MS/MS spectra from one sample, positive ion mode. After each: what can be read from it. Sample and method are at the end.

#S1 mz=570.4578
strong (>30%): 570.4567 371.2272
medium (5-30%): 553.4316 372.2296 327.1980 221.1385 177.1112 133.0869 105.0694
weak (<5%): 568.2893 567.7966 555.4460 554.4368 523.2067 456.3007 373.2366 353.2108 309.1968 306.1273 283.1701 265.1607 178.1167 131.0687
Ion C29H64NO9+, likely [M+NH4]+ of C29H60O9; structure open. This scan alone may not settle the call. (p = 0.89). RT = 7.0 min.
Candidates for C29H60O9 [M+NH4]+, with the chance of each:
CCCCCCCCCCCC(C)OCCOCCOCCOCCOCCOCCOCCOCCO 0.19
CCCCCCCCCCCCCOCCOCCOCCOCCOCCOCCOCCOCCO 0.05
other 0.76

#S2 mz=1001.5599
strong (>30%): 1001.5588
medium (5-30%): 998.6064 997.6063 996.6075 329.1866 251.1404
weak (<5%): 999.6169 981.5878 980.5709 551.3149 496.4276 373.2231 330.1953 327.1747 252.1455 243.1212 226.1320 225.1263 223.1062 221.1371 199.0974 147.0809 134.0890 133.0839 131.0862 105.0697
By mass alone: 131.0862 C10H11+, 105.0697 C8H9+. RT = 7.0 min

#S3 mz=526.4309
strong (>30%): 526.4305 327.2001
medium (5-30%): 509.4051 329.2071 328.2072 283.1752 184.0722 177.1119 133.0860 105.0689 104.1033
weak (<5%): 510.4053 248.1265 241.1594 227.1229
Neutral losses: NH3 to 509.4051. Ion C27H60NO8+, likely [M+NH4]+ of C27H56O8; structure open. (p = 0.76). RT = 7.1 min.
Candidates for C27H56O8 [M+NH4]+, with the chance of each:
CCCCCCCCCCCC(C)OCCOCCOCCOCCOCCOCCOCCO (in silico) 0.07
CCCCC(CCCC)(CCCC)OCCOCCOCCOCCOCCOCCOCCO 0.03
CCCCCCC(CCCCCC)OCCOCCOCCOCCOCCOCCOCCO (in silico) 0.03
CCCCCCCCCCC(CC)OCCOCCOCCOCCOCCOCCOCCO (in silico) 0.03
other 0.84

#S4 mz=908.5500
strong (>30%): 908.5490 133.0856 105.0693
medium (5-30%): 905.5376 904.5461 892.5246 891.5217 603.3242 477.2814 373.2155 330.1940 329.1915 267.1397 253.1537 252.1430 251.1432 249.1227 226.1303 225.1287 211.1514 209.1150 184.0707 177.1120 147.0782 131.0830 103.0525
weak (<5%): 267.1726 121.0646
Neutral losses: NH3 to 891.5217. By mass alone: 121.0646 C8H9O+, 105.0693 C8H9+. RT = 7.1 min

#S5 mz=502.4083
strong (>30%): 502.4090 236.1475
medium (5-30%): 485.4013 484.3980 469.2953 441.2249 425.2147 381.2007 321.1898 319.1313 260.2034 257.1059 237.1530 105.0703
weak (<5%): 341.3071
Neutral losses: H2O to 484.3980. By mass alone: 105.0703 C8H9+. Tentative formulas, best first: C32H56NOS+ 0.37. RT = 7.2 min

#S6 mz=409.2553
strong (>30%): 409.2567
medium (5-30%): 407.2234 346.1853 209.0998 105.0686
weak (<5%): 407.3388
Composition C21H38NaO6+; not identified further. Another ion of the same compound would help confirm this. RT = 7.2 min

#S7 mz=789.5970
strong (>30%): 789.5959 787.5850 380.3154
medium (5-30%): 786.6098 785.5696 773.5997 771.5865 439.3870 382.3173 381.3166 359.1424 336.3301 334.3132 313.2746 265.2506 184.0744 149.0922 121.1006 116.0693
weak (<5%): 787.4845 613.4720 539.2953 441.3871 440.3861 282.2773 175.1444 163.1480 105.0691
By mass alone: 149.0922 C5H13N2O3+, 121.1006 C9H13+. RT = 7.4 min

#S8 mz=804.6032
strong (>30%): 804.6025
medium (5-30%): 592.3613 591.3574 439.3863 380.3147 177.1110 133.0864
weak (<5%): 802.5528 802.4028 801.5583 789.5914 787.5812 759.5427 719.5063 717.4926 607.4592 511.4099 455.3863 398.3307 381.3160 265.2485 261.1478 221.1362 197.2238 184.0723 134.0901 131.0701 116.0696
By mass alone: 133.0864 C6H13O3+, 131.0701 C6H11O3+. Commonly read as 133.0864 (polyethylene glycol unit), though other structures fit. RT = 7.4 min

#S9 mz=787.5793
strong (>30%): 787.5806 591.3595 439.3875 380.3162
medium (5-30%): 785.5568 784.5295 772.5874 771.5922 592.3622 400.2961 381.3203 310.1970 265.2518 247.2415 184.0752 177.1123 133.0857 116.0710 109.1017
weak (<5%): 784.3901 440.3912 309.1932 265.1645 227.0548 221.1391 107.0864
Tentative composition C40H83O14+. Another ion of the same compound would help confirm this. RT = 7.4 min

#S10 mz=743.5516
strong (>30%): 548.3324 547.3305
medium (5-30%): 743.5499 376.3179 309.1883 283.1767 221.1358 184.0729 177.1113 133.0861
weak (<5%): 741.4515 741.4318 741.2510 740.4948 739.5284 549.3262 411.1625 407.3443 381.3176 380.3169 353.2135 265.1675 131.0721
Tentative composition C38H79O13+. Another ion of the same compound would help confirm this. (p = 0.85). RT = 7.5 min

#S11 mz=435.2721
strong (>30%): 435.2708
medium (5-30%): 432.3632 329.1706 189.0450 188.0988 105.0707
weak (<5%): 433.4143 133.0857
Tentative composition C23H40NaO6+. Another ion of the same compound would help confirm this. RT = 7.5 min

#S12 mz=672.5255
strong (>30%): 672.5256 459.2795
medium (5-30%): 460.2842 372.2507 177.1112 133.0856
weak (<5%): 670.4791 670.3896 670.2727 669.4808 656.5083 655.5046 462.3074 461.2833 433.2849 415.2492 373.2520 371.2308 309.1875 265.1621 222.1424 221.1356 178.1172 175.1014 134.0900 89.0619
Tentative composition C34H74NO11+. Another ion of the same compound would help confirm this. (p = 0.85). RT = 7.5 min

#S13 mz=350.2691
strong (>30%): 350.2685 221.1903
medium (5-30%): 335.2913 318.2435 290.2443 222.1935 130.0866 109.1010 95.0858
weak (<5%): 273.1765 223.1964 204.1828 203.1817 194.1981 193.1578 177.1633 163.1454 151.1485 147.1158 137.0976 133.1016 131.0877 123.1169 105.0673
Tentative composition C21H36NO3+. (p = 0.72). RT = 7.5 min

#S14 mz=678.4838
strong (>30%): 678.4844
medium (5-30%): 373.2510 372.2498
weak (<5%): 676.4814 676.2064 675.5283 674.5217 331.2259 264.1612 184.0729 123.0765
Tentative composition C37H70NNaO6P+. This scan alone may not settle the call. (p = 0.70). RT = 7.5 min

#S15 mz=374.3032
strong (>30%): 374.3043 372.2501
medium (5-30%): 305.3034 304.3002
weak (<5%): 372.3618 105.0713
Composition C22H41NNaO2+; not identified further. Another ion of the same compound would help confirm this. RT = 7.6 min

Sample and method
Organism: Cyanobacteria
Mass spectrometer: maXis
Data set: Cyanobacteria Plate 32 33 34
